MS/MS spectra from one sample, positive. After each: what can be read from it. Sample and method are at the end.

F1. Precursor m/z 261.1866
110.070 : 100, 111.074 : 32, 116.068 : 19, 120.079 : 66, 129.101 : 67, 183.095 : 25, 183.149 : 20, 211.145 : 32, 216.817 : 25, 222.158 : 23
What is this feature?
Low-mass fragments fit 116.068 C5H10NO2+. Retention 233 s.

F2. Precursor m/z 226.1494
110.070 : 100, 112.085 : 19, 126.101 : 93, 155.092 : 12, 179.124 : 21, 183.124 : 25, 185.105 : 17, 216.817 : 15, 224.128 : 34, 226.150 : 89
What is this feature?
No annotation. Retention 240 s.

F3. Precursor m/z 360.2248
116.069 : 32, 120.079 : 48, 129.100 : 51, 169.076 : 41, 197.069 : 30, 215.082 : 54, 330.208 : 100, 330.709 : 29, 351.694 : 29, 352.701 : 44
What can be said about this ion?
Low-mass fragments fit 116.069 C5H10NO2+. Retention 247 s.

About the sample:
Sample origin: Photorhabdus
Instrument: impact
Preparation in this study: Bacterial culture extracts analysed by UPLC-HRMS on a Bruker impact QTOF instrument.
Study: Xenorhabdus Photorhabdus GoetheUni
